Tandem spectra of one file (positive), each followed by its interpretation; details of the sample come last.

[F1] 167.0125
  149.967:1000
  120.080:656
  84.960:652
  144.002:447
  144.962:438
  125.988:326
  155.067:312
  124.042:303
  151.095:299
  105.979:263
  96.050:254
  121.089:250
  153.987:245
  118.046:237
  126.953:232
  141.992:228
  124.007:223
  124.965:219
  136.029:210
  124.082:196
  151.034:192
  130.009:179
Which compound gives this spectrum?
Mass differences fit C3H6 to 124.965, HNCO to 124.007. Retention time: 0.8 min.

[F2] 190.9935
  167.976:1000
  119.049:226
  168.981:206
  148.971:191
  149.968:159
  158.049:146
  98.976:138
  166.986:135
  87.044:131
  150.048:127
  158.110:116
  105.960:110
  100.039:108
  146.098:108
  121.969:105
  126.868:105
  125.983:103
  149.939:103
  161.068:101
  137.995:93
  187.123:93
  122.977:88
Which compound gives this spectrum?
No annotation. Retention time: 1.0 min.

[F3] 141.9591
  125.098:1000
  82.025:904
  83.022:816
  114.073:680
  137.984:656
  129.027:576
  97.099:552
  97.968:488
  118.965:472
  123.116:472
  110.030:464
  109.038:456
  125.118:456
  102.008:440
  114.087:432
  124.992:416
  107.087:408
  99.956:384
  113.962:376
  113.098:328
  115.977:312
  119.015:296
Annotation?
Mass differences fit CO2 to 97.968. Retention time: 1.9 min.

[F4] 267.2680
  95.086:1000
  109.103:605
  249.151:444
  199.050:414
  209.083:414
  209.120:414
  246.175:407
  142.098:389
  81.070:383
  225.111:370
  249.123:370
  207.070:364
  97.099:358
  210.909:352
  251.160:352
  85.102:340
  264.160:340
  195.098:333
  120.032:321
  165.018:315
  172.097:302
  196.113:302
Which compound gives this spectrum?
The ion is C18H35O+. Some main peaks are unassigned, so the spectrum may be mixed. Retention time: 1.9 min.

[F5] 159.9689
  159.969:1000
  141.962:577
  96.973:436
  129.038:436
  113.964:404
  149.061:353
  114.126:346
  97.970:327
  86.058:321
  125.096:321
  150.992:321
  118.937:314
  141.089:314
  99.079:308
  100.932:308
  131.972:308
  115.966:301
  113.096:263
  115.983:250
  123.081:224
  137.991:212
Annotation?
Ion formula probably C4H2NO4S+. This spectrum alone may not be enough to confirm it. Some main peaks are unassigned, so the spectrum may be mixed. Retention time: 2.2 min.

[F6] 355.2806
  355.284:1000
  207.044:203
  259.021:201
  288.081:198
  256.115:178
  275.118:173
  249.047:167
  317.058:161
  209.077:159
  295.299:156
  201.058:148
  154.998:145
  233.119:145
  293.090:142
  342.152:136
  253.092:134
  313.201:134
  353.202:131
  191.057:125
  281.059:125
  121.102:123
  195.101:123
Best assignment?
Fragments with one fitting formula: 121.102 C9H13+. Retention time: 2.4 min.

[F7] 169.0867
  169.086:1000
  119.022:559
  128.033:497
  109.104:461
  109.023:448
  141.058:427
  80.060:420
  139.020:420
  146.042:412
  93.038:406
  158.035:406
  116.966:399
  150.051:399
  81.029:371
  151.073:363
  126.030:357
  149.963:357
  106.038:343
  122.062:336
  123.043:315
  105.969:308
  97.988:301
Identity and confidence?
Ion formula probably C9H13O3+. Some main peaks are unassigned, so the spectrum may be mixed. Retention time: 2.5 min.

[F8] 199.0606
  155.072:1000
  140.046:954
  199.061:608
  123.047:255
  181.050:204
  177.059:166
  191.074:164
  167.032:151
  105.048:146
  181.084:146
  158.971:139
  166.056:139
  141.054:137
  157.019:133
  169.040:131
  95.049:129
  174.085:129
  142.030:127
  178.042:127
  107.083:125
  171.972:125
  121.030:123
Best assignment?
The ion is C9H11O5+. Retention time: 2.7 min.

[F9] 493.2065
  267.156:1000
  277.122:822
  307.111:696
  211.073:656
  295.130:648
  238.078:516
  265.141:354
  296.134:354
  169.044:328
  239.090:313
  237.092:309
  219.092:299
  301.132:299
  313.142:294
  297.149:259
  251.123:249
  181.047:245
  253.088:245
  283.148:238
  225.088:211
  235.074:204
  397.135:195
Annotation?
The ion is C25H33O10+. A better scan would help confirm this. Some main peaks are unassigned, so the spectrum may be mixed. Retention time: 3.1 min.

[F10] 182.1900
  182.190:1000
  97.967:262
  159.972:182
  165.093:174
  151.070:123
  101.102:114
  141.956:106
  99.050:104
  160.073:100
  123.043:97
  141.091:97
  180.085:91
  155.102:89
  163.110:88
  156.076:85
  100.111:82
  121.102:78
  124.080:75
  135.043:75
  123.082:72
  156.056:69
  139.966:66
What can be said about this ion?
Ion formula probably C12H24N+. Retention time: 3.1 min.

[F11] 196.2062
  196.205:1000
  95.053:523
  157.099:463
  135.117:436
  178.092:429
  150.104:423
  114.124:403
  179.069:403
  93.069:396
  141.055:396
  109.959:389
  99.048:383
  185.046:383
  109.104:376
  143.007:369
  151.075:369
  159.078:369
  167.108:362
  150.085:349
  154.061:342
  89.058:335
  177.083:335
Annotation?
Ion formula probably C13H26N+. Some main peaks are unassigned, so the spectrum may be mixed. Retention time: 3.2 min.

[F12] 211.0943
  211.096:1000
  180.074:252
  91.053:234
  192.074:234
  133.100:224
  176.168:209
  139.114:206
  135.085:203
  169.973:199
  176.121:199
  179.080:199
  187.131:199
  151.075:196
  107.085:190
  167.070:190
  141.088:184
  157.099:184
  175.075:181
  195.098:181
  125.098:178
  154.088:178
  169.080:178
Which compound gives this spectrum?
Ion formula probably C9H16NaO4+. Retention time: 3.4 min.

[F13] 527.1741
  181.051:1000 C9H9O4+
  185.080:340 C9H13O4+
  343.104:192 C15H19O9+
  325.091:149 C15H17O8+
  182.051:108
  199.059:105 C9H11O5+
  200.067:52
  275.091:49 C15H15O5+
  344.106:47
  183.091:43
  227.084:42 C18H11+
  175.075:40 C11H11O2+
What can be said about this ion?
Ion formula probably C24H31O13+. Retention time: 3.5 min.
Chance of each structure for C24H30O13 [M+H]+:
COc1cc(C(=O)OCC2OC(Oc3cc(OC)c(OC)c(OC)c3)C(O)C(O)C2O)cc(OC)c1O: 0.15
other: 0.85

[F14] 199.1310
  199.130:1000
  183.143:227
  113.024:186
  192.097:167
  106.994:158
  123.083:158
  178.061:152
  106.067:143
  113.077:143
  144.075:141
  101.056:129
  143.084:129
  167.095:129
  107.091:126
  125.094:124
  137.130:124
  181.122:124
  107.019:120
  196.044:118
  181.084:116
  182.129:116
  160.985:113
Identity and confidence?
Unknown. Retention time: 3.5 min.

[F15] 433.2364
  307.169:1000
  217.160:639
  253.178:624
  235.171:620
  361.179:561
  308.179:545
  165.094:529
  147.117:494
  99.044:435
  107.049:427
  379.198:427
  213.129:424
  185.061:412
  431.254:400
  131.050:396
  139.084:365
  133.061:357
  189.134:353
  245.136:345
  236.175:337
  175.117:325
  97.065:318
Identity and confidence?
Fragments with one fitting formula: 147.117 C11H15+, 97.065 C6H9O+. Retention time: 3.7 min.

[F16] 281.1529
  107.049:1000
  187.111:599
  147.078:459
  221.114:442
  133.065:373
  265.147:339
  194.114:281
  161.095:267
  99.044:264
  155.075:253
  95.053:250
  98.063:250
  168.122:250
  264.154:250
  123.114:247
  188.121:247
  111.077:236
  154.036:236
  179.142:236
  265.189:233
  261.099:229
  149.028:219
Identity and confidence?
Ion formula probably C19H21O2+. Some main peaks are unassigned, so the spectrum may be mixed. Retention time: 3.7 min.

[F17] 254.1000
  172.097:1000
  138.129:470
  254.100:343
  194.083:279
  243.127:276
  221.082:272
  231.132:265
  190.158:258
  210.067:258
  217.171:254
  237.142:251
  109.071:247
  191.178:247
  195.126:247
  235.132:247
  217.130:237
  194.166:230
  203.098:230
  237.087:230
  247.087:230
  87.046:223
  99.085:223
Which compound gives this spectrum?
Ion formula probably C10H17NNaO5+. Another ion of the same compound would help confirm this. Some main peaks are unassigned, so the spectrum may be mixed. Retention time: 3.8 min.

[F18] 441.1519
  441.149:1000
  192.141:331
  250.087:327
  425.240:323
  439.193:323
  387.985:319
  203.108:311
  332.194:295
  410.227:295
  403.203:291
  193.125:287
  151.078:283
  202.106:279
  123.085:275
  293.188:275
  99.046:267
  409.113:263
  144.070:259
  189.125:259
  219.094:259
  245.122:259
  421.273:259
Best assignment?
Ion formula probably C22H26NaO8+. Another ion of the same compound would help confirm this. Some main peaks are unassigned, so the spectrum may be mixed. Retention time: 3.9 min.

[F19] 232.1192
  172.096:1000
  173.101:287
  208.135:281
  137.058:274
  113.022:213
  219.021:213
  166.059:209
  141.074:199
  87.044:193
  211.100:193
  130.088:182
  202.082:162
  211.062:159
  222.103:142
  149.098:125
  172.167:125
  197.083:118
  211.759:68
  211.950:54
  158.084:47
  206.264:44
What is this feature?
Ion formula probably C10H18NO5+. This spectrum alone may not be enough to confirm it. Some main peaks are unassigned, so the spectrum may be mixed. Retention time: 4.7 min.

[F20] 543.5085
  272.258:1000 C16H34NO2+
  543.510:188 precursor
  273.261:157
Identity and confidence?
Ion formula probably C32H67N2O4+. Retention time: 5.0 min.

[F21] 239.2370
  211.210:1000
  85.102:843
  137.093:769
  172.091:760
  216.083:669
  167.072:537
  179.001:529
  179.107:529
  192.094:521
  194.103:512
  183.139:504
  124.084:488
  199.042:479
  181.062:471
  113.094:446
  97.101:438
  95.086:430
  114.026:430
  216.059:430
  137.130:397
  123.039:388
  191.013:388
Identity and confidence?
Ion formula probably C16H31O+. Some main peaks are unassigned, so the spectrum may be mixed. Retention time: 5.2 min.

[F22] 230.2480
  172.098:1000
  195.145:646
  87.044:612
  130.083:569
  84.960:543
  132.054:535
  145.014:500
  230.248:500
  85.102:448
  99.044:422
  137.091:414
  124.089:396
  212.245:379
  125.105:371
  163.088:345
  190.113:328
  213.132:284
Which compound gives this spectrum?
Ion formula probably C14H32NO+. Some main peaks are unassigned, so the spectrum may be mixed. Retention time: 5.2 min.

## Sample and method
Species: Homo sapiens
Acquired on: maXis
Preparation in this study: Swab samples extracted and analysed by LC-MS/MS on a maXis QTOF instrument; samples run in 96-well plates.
Material: skin of right hand
Project: Amazon skin and environmental samples
